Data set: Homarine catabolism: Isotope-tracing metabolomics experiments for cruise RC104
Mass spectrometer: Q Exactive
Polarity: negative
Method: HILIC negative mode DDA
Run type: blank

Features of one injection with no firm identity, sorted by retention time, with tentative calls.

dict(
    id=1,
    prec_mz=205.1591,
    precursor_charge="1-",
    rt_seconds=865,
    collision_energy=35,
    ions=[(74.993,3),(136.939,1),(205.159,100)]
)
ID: Tentative composition C14H21O-. This scan alone may not settle the call.

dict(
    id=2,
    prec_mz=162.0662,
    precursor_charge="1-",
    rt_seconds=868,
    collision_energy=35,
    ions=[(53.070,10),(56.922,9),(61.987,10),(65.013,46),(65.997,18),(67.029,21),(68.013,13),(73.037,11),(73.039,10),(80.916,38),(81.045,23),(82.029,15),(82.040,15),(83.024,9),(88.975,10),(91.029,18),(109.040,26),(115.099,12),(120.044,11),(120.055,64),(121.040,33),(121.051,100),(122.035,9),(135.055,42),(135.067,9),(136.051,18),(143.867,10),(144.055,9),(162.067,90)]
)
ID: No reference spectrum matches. No formula scored well. Neutral losses: HCN to 135.055, C2H2O to 120.055. By mass alone: 121.051 C4H9O4-, 115.099 C4H11N4-.

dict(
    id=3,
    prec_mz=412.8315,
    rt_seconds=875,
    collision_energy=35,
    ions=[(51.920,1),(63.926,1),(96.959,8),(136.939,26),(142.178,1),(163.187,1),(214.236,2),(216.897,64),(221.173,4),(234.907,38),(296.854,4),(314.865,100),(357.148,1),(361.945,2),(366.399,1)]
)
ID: Reads as inorganic or metal-containing ion.

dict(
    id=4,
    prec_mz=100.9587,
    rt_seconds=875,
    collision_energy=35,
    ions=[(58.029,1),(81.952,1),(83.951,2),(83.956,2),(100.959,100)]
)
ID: Reads as inorganic or metal-containing ion.

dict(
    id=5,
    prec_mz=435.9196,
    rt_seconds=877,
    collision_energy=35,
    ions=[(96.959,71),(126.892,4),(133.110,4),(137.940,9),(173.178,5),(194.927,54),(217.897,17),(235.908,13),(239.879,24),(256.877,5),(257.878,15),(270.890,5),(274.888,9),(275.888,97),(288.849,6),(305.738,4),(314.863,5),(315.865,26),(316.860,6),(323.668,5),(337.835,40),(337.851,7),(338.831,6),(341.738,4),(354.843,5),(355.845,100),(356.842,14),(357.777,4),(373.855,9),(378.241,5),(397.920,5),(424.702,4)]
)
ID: Reads as inorganic or metal-containing ion.

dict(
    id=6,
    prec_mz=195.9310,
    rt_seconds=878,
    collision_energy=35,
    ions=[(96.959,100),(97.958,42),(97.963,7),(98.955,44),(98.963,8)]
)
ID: Reads as inorganic or metal-containing ion. The spectrum may be mixed.

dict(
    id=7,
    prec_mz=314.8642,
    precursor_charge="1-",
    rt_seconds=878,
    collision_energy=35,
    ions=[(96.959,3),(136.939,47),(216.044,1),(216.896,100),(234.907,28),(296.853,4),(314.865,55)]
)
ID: Reads as inorganic or metal-containing ion.

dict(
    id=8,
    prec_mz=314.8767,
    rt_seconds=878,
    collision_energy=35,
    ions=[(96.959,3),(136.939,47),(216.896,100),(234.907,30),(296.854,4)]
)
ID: Reads as inorganic or metal-containing ion.

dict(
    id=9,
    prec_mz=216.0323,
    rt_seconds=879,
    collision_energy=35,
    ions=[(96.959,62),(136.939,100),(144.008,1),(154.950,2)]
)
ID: Reads as inorganic or metal-containing ion. The spectrum may be mixed.

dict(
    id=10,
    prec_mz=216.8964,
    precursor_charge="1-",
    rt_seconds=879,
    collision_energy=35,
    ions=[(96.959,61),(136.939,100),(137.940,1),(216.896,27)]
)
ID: Reads as inorganic or metal-containing ion.

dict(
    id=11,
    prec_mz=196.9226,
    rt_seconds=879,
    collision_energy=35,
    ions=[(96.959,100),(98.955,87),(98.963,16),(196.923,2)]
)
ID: Reads as inorganic or metal-containing ion.

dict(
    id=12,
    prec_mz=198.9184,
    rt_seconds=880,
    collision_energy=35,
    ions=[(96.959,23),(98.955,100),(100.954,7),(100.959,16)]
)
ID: Reads as inorganic or metal-containing ion.

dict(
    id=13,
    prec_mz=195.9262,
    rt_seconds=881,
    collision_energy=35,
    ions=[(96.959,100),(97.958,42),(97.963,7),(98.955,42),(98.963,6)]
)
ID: Reads as inorganic or metal-containing ion.

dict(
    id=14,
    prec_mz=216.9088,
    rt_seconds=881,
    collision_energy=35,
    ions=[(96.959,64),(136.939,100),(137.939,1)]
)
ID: Reads as inorganic or metal-containing ion. The spectrum may be mixed.

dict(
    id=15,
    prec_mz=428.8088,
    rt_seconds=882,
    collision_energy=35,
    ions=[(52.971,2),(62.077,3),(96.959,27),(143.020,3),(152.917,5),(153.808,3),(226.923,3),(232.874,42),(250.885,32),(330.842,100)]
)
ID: Reads as inorganic or metal-containing ion.
